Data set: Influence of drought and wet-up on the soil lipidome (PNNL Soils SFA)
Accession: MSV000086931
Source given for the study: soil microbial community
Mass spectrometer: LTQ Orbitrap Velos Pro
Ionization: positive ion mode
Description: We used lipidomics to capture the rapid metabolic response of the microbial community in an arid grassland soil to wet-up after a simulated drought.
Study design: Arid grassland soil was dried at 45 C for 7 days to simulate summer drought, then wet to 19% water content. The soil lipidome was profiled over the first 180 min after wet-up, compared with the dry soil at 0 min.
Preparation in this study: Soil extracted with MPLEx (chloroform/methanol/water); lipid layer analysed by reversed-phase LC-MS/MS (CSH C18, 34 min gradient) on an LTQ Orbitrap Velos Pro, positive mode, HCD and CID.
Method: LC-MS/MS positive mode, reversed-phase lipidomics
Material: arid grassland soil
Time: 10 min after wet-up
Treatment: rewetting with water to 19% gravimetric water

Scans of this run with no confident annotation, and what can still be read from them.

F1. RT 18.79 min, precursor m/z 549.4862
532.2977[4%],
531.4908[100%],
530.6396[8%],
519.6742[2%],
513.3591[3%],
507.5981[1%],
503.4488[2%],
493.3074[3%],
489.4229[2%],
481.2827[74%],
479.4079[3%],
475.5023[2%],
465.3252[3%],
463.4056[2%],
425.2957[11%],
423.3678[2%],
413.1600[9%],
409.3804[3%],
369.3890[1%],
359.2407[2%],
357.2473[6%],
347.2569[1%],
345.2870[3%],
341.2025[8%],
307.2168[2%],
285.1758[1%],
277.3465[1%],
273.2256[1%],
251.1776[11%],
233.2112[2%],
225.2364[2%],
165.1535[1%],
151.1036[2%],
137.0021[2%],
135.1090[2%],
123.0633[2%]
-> Composition C35H65O4+; not identified further. This scan alone may not settle the call. Some main peaks are unassigned, so the spectrum may be mixed.

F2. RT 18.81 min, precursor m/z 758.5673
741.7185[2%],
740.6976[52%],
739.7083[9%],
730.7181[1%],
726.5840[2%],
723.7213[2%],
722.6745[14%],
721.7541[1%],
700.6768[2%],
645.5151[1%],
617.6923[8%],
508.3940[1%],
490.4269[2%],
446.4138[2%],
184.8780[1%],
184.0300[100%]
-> Likely the lipid PC 34:2 (C42H80NO8P, [M+H]+). This scan alone may not settle the call. Confidence 0.77.

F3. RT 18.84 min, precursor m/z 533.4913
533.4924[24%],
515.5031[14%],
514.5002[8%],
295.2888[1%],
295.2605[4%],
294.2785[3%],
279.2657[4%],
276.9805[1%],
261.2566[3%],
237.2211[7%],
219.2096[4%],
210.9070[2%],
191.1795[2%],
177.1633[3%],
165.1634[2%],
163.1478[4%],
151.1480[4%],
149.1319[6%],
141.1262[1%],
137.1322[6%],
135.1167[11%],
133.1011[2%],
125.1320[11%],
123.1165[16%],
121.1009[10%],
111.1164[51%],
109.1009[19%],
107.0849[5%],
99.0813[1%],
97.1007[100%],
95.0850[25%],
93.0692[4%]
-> Tentative composition C35H65O3+. Confidence 0.71.
Peaks:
  95.0850 C7H11+
  97.1007 C7H13+
  107.0849 C8H11+
  109.1009 C8H13+
  111.1164 C8H15+
  121.1009 C9H13+
  123.1165 C9H15+
  125.1320 C9H17+
  135.1167 C10H15+
  137.1322 C10H17+
  149.1319 C11H17+
  151.1480 C11H19+
  163.1478 C12H19+
  219.2096 C16H27+
  237.2211 C16H29O+
  533.4924 C35H65O3+ precursor

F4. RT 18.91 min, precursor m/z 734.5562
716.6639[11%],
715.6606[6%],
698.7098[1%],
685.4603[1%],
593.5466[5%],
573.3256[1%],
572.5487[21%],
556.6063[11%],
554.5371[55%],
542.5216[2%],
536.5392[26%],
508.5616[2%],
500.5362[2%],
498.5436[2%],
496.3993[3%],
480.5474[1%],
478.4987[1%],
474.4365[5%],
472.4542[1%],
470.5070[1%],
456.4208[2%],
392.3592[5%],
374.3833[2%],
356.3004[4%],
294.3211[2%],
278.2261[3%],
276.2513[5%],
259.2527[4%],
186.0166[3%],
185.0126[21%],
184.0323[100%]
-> Tentative composition C43H76NO8+. This scan alone may not settle the call.

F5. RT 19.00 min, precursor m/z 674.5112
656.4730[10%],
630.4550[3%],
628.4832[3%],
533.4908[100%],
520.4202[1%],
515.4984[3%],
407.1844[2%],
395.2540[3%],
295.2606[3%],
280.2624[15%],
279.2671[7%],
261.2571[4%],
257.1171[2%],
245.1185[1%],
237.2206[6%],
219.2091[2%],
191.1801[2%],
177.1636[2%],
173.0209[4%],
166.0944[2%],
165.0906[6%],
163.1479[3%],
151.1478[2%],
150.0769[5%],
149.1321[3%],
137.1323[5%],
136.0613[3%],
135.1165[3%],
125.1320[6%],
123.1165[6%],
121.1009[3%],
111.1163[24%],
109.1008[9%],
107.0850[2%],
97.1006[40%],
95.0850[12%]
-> C37H73NO7P+; most likely C37H72NO7P as [M+H]+. No structure assigned. Likely class: Glycerophospholipids. Confidence 0.80.
Peaks:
  95.0850 C7H11+
  97.1006 C7H13+
  109.1008 C8H13+
  111.1163 C8H15+
  123.1165 C9H15+
  125.1320 C9H17+
  137.1323 C10H17+
  165.0906 C10H13O2+
  237.2206 C16H29O+
  279.2671 C19H35O+
  280.2624 C18H34NO+
  533.4908 C35H65O3+

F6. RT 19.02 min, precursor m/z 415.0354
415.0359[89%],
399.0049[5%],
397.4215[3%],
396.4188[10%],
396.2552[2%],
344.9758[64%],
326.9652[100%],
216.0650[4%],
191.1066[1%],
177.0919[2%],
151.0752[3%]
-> Reads as inorganic or metal-containing ion. Confidence 0.80.

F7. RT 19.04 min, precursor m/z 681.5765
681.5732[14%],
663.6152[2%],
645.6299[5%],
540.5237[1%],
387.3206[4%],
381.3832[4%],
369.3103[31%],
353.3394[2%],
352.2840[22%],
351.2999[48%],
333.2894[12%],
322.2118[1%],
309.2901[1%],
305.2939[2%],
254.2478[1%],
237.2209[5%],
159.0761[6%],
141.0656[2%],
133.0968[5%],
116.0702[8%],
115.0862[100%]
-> Tentatively CCCCCCCCCCCCCC(CC(=O)NC(CCCN)C(=O)O)OC(=O)CC(O)CCCCCCCC1CC1CCCCCC or a related isomer (C40H76N2O6, [M+H]+). Likely class: Carboxylic acids and derivatives. Confidence 0.52.
Ranked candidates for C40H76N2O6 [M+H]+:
  CCCCCCCCCCCCCC(CC(=O)NC(CCCN)C(=O)O)OC(=O)C(O)CCCCCCCCC1CC1CCCCCC: 30%
  CCCCCCCCCCCCCC(CC(=O)NC(CCCN)C(=O)O)OC(=O)CC(O)CCCCCCCC1CC1CCCCCC: 30%
  not listed: 40%
Peaks:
  115.0862 C5H11N2O+
  116.0702 C5H10NO2+
  133.0968 C5H13N2O2+
  159.0761 C6H11N2O3+
  237.2209 C16H29O+
  333.2894 C21H37N2O+
  351.2999 C21H39N2O2+
  352.2840 C21H38NO3+
  369.3103 C21H41N2O3+
  681.5732 C40H77N2O6+ precursor

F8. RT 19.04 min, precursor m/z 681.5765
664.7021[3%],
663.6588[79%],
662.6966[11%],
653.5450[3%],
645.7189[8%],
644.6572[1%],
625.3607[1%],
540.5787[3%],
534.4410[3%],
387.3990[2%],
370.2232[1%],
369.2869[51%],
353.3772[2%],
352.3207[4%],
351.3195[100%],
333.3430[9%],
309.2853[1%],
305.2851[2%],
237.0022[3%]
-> Composition C40H77N2O6+; not identified further. This scan alone may not settle the call. Some main peaks are unassigned, so the spectrum may be mixed.

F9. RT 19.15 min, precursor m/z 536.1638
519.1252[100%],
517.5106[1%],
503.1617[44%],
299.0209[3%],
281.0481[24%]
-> Reads as siloxane background ion. This scan alone may not settle the call. Confidence 0.93.

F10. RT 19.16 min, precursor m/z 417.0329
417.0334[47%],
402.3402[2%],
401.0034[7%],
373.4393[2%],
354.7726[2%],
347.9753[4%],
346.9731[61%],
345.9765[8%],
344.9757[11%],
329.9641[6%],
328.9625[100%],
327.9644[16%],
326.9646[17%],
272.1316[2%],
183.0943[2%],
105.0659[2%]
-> Reads as inorganic or metal-containing ion. Confidence 0.80.

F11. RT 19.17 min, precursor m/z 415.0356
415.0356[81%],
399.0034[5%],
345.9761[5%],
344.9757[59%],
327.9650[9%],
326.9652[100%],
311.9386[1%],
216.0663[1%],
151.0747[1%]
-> Reads as inorganic or metal-containing ion. Confidence 0.80.

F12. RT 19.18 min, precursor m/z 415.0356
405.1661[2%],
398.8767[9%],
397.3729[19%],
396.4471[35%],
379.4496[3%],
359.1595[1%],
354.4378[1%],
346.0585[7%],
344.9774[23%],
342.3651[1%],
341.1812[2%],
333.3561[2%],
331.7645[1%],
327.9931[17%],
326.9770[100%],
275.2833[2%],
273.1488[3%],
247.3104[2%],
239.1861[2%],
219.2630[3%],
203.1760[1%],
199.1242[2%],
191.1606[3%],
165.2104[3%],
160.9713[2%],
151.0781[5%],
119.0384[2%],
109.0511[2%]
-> Reads as inorganic or metal-containing ion. This scan alone may not settle the call. Confidence 0.78.

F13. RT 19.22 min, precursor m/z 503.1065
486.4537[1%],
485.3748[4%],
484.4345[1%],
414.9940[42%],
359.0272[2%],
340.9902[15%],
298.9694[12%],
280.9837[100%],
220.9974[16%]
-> Reads as siloxane background ion. This scan alone may not settle the call. Confidence 0.93.

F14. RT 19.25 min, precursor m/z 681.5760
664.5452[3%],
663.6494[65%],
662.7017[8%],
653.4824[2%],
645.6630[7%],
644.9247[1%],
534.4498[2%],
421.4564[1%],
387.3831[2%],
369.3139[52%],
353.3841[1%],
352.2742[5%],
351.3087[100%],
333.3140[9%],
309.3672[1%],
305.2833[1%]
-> Composition C40H77N2O6+; not identified further. This scan alone may not settle the call. Some main peaks are unassigned, so the spectrum may be mixed.

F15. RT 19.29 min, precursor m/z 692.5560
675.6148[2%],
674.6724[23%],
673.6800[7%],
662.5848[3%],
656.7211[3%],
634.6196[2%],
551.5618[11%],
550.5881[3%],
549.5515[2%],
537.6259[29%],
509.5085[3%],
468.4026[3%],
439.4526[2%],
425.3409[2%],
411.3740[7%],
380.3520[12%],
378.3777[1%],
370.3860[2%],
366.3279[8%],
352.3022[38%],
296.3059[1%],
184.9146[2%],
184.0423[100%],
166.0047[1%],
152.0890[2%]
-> Tentatively the lipid PE O-33:0 (C38H78NO7P, [M+H]+). This scan alone may not settle the call. Confidence 0.67.
Peaks:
  380.3520 C24H46NO2+
